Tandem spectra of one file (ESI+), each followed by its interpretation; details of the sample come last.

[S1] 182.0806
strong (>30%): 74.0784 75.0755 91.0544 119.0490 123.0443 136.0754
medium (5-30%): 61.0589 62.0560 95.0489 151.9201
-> [M+H]+ of C9H11NO3, probably Tyrosine, NC(Cc1ccc(O)cc1)C(=O)O. Observed at 782 s. CE 50.

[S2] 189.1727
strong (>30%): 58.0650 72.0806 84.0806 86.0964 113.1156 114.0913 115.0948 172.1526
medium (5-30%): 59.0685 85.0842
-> Small ions: 114.0913 C6H12NO+, 86.0964 C5H12N+, 84.0806 C5H10N+, 72.0806 C4H10N+, 58.0650 C3H8N+. Possible markers: 86.0964 (leucine or isoleucine immonium), 84.0806 (lysine or pipecolate immonium). Formula: undetermined. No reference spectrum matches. The spectrum may be mixed. Observed at 783 s. CE 50.

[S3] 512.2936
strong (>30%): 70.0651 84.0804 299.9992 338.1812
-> Ion formula probably C21H38N9O6+. This scan alone may not settle the call. Confidence 0.73. Observed at 780 s. CE 50.
Peak formulas, by exact mass: m/z 70.0651 C4H8N+ | m/z 84.0804 C5H10N+ | m/z 338.1812 C15H24N5O4+

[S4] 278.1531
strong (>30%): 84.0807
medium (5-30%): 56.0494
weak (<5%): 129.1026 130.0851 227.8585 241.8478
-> Tentatively Lys-Met, CSCCC(NC(=O)C(N)CCCCN)C(=O)O or a related isomer (C11H23N3O3S, [M+H]+). Likely class: Carboxylic acids and derivatives. Confidence 0.52. Observed at 776 s. CE 50.
Peak formulas, by exact mass: m/z 56.0494 C3H6N+ | m/z 84.0807 C5H10N+
Possible structures for C11H23N3O3S [M+H]+ (probability): Lys-Met, CSCCC(NC(=O)C(N)CCCCN)C(=O)O: 0.34 | methionyllysine, CSCCC(N)C(=O)NC(CCCCN)C(=O)O: 0.05 | something else: 0.61

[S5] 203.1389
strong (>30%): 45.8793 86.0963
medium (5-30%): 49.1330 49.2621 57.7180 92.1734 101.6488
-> The ion is C9H19N2O3+. This scan alone may not settle the call. Much of the strong signal is not assigned to this ion. Observed at 781 s. CE 50.

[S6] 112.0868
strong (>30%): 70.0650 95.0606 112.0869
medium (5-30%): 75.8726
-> Ion C5H10N3+, likely [M+H]+ of C5H9N3; structure open. Confidence 0.72. Observed at 779 s. CE 50.
Peak formulas, by exact mass: m/z 70.0650 C4H8N+ | m/z 95.0606 C5H7N2+ | m/z 112.0869 C5H10N3+ precursor

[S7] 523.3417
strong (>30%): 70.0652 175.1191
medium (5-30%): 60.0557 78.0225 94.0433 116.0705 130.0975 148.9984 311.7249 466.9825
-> Small ions: 130.0975 C5H12N3O+, 116.0705 C5H10NO2+, 70.0652 C4H8N+. Possible markers: 70.0652 (proline immonium). Formula: undetermined. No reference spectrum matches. Observed at 778 s. CE 50.

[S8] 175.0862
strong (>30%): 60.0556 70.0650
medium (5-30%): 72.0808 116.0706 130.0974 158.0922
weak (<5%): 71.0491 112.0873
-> Formula: undetermined. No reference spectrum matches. The spectrum may be mixed. Observed at 781 s. CE 50.

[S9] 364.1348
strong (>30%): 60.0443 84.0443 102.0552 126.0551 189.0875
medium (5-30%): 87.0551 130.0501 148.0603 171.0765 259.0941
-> Tentatively Ser-Glu-Glu, NC(CO)C(=O)NC(CCC(=O)O)C(=O)NC(CCC(=O)O)C(=O)O or a related isomer (C13H21N3O9, [M+H]+). Confidence 0.63. Observed at 778 s. CE 50.
Peak formulas, by exact mass: m/z 60.0443 C2H6NO+ | m/z 84.0443 C4H6NO+ | m/z 87.0551 C3H7N2O+ | m/z 102.0552 C4H8NO2+ | m/z 126.0551 C6H8NO2+ | m/z 130.0501 C5H8NO3+ | m/z 148.0603 C5H10NO4+ | m/z 171.0765 C7H11N2O3+ | m/z 189.0875 C7H13N2O4+
Possible structures for C13H21N3O9 [M+H]+ (probability): Ser-Glu-Glu, NC(CO)C(=O)NC(CCC(=O)O)C(=O)NC(CCC(=O)O)C(=O)O: 0.63 | something else: 0.37

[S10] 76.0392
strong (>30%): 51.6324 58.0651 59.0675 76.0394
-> Ion formula probably C2H6NO2+. Observed at 782 s. CE 50.

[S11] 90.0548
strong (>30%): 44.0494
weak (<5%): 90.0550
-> Ion C3H8NO2+, likely [M+H]+ of C3H7NO2; structure open. This scan alone may not settle the call. Confidence 0.78. Observed at 780 s. CE 50.
Peak formulas, by exact mass: m/z 44.0494 C2H6N+ | m/z 90.0550 C3H8NO2+ precursor
Possible structures for C3H7NO2 [M+H]+ (probability): Alanine, CC(N)C(=O)O: 0.31 | Sarcosine, CNCC(=O)O: 0.03 | beta-Alanine, NCCC(=O)O: 0.03 | something else: 0.63

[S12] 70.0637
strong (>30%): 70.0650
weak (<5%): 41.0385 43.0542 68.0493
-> Ion formula probably C4H8N+. Confidence 0.88. Observed at 779 s. CE 50.
Peak formulas, by exact mass: m/z 41.0385 C3H5+ | m/z 43.0542 C3H7+ | m/z 70.0650 C4H8N+ precursor

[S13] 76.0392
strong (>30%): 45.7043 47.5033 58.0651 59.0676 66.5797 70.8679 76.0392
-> Ion formula probably C2H6NO2+. Much of the strong signal is not assigned to this ion. Observed at 776 s. CE 50.

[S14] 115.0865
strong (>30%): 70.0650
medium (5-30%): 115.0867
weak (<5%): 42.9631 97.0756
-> The ion is C5H11N2O+. Likely class: Carboxylic acids and derivatives. Confidence 1.00. Observed at 777 s. CE 50.
Peak formulas, by exact mass: m/z 70.0650 C4H8N+ | m/z 115.0867 C5H11N2O+ precursor
Possible structures (probability): Ornithine, NCCCC(N)C(=O)O as [M+H-H2O]+: 0.30 | prolinamide, NC(=O)C1CCCN1 as [M+H]+: 0.07 | 3-aminopiperidin-2-one, NC1CCCNC1=O as [M+H]+: 0.04 | something else: 0.59

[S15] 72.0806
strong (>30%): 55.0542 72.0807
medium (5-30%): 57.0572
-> The ion is C4H10N+. Confidence 1.00. Observed at 782 s. CE 50.
Peak formulas, by exact mass: m/z 55.0542 C4H7+ | m/z 72.0807 C4H10N+ precursor

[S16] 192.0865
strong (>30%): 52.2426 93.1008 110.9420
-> The ion is C7H14NO5+. This scan alone may not settle the call. Much of the strong signal is not assigned to this ion. Observed at 777 s. CE 50.

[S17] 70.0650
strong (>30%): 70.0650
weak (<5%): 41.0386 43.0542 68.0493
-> The ion is C4H8N+. Confidence 0.99. Observed at 782 s. CE 50.
Peak formulas, by exact mass: m/z 41.0386 C3H5+ | m/z 43.0542 C3H7+ | m/z 70.0650 C4H8N+ precursor

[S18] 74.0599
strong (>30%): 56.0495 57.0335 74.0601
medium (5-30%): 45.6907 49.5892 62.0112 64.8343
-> Ion C3H8NO+, likely [M+H]+ of C3H7NO; structure open. Confidence 0.71. Observed at 780 s. CE 50.
Peak formulas, by exact mass: m/z 56.0495 C3H6N+ | m/z 57.0335 C3H5O+ | m/z 74.0601 C3H8NO+ precursor
Possible structures for C3H7NO [M+H]+ (probability): Propanamide, CCC(N)=O: 0.08 | N-Methylacetamide, CNC(C)=O: 0.08 | 2-aminoprop-2-en-1-ol, C=C(N)CO: 0.08 | Aminoacetone, CC(=O)CN: 0.08 | 3-aminoprop-2-en-1-ol, NC=CCO: 0.07 | something else: 0.61

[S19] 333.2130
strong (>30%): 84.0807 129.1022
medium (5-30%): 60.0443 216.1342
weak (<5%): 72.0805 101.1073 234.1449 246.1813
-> Tentatively Ser-Lys-Val, CC(C)C(NC(=O)C(CCCCN)NC(=O)C(N)CO)C(=O)O or a related isomer (C14H28N4O5, [M+H]+). Likely class: Polypeptides. Confidence 0.57. Observed at 784 s. CE 50.
Peak formulas, by exact mass: m/z 60.0443 C2H6NO+ | m/z 84.0807 C5H10N+ | m/z 129.1022 C6H13N2O+ | m/z 216.1342 C9H18N3O3+
Possible structures for C14H28N4O5 [M+H]+ (probability): Ser-Lys-Val, CC(C)C(NC(=O)C(CCCCN)NC(=O)C(N)CO)C(=O)O: 0.57 | something else: 0.43

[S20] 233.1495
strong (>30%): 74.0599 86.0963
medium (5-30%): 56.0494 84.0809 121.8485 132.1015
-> Ion C10H21N2O4+, likely [M+H]+ of C10H20N2O4; structure open. Likely class: Carboxylic acids and derivatives. Confidence 0.96. Observed at 776 s. CE 50.
Peak formulas, by exact mass: m/z 56.0494 C3H6N+ | m/z 74.0599 C3H8NO+ | m/z 84.0809 C5H10N+ | m/z 86.0963 C5H12N+ | m/z 132.1015 C6H14NO2+
Possible structures for C10H20N2O4 [M+H]+ (probability): Threonylleucine, CC(C)CC(NC(=O)C(N)C(C)O)C(=O)O: 0.30 | Thr-Ile, CCC(C)C(NC(=O)C(N)C(C)O)C(=O)O: 0.10 | something else: 0.60

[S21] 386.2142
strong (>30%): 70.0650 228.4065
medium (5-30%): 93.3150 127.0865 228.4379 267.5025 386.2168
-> Ion C15H28N7O5+, likely [M+H]+ of C15H27N7O5; structure open. This scan alone may not settle the call. Confidence 0.91. Observed at 782 s. CE 50.
Peak formulas, by exact mass: m/z 70.0650 C4H8N+ | m/z 127.0865 C6H11N2O+ | m/z 386.2168 C15H28N7O5+ precursor
Possible structures for C15H27N7O5 [M+H]+ (probability): NCC(=O)NCC(=O)N1CCCC1C(=O)NC(CCCN=C(N)N)C(=O)O: 0.11 | something else: 0.89

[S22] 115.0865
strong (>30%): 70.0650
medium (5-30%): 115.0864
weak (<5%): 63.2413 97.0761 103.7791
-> The ion is C5H11N2O+. Likely class: Carboxylic acids and derivatives. Confidence 1.00. Observed at 783 s. CE 50.
Peak formulas, by exact mass: m/z 70.0650 C4H8N+ | m/z 115.0864 C5H11N2O+ precursor
Possible structures (probability): 3-aminopiperidin-2-one, NC1CCCNC1=O as [M+H]+: 0.27 | Ornithine, NCCCC(N)C(=O)O as [M+H-H2O]+: 0.27 | prolinamide, NC(=O)C1CCCN1 as [M+H]+: 0.07 | something else: 0.39

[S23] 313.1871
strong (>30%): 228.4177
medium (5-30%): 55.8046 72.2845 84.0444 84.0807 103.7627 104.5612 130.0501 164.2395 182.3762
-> Ion formula probably C14H25N4O4+. This scan alone may not settle the call. Much of the strong signal is not assigned to this ion. Observed at 784 s. CE 50.

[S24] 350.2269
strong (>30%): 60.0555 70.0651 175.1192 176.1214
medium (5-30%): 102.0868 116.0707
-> Small ions: 116.0707 C5H10NO2+, 70.0651 C4H8N+. Possible markers: 70.0651 (proline immonium). Formula: undetermined. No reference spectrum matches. The spectrum may be mixed. Observed at 780 s. CE 50.

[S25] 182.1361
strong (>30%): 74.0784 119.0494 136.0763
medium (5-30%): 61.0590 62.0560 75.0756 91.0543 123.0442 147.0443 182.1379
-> Formula: undetermined. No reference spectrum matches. The spectrum may be mixed. Observed at 781 s. CE 50.

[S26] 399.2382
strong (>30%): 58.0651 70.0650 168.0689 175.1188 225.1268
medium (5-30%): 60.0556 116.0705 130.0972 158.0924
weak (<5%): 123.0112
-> Small ions: 158.0924 C6H12N3O2+, 130.0972 C5H12N3O+, 116.0705 C5H10NO2+, 70.0650 C4H8N+, 58.0651 C3H8N+. Possible markers: 70.0650 (proline immonium). Tentative formulas, best first: C22H31N4O3+ (score 0.08, explains 81%). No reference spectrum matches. Observed at 783 s. CE 50.

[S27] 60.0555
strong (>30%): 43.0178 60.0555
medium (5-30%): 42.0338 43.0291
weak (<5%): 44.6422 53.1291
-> The ion is CH6N3+. Observed at 778 s. CE 50.

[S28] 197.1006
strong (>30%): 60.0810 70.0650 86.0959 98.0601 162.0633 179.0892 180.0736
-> [M+Na]+ of C6H14N4O2, probably Arginine, NC(N)=NCCCC(N)C(=O)O. Likely class: Carboxylic acids and derivatives. This scan alone may not settle the call. Confidence 0.73. Observed at 778 s. CE 50.
Peak formulas, by exact mass: m/z 60.0810 C3H10N+ | m/z 70.0650 C4H8N+ | m/z 86.0959 C5H12N+ | m/z 98.0601 C5H8NO+ | m/z 180.0736 C6H11N3NaO2+
Possible structures for C6H14N4O2 [M+Na]+ (probability): Arginine, NC(N)=NCCCC(N)C(=O)O: 0.73 | something else: 0.27

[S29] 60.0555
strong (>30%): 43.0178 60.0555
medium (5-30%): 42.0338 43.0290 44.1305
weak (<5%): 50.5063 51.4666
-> The ion is CH6N3+. Possibly formed in the source. Observed at 784 s. CE 50.

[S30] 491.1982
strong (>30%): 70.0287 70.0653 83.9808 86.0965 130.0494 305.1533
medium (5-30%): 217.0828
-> Ion C19H31N4O11+, likely [M+H]+ of C19H30N4O11; structure open. This scan alone may not settle the call. Confidence 0.92. Observed at 776 s. CE 50.
Peak formulas, by exact mass: m/z 70.0287 C3H4NO+ | m/z 70.0653 C4H8N+ | m/z 86.0965 C5H12N+ | m/z 130.0494 C5H8NO3+
Possible structures for C19H30N4O11 [M+H]+ (probability): CC(C)CC(N)C(=O)NC(CC(=O)O)C(=O)NC(CC(=O)O)C(=O)NC(CCC(=O)O)C(=O)O (in silico): 0.12 | Asp-Leu-Glu-Asp, CC(C)CC(NC(=O)C(N)CC(=O)O)C(=O)NC(CCC(=O)O)C(=O)NC(CC(=O)O)C(=O)O: 0.04 | something else: 0.84

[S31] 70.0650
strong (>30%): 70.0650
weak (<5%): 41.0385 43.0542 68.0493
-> The ion is C4H8N+. Confidence 0.99. Observed at 777 s. CE 50.
Peak formulas, by exact mass: m/z 41.0385 C3H5+ | m/z 43.0542 C3H7+ | m/z 70.0650 C4H8N+ precursor

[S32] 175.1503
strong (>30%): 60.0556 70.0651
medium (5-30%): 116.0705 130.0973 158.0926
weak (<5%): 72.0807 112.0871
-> Formula: undetermined. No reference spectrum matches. The spectrum may be mixed. Observed at 780 s. CE 50.

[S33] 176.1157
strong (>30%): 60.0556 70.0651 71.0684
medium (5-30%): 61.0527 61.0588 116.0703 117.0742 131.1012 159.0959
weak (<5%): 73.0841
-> Small ions: 116.0703 C5H10NO2+, 70.0651 C4H8N+. Possible markers: 70.0651 (proline immonium). Formula: undetermined. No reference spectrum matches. The spectrum may be mixed. Observed at 781 s. CE 50.

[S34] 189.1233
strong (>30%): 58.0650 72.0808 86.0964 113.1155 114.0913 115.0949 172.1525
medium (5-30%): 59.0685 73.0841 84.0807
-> Ion formula probably C8H17N2O3+. Confidence 0.84. The spectrum may be mixed. Observed at 781 s. CE 50.
Peak formulas, by exact mass: m/z 58.0650 C3H8N+ | m/z 72.0808 C4H10N+ | m/z 84.0807 C5H10N+ | m/z 86.0964 C5H12N+ | m/z 114.0913 C6H12NO+

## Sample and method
Organism or sample type: Escherichia coli
Acquired on: Thermo Orbitrap Exploris 240
Strain: clinical isolate
Time: 4 h
Dose: 4x MIC
Material: culture supernatant
Data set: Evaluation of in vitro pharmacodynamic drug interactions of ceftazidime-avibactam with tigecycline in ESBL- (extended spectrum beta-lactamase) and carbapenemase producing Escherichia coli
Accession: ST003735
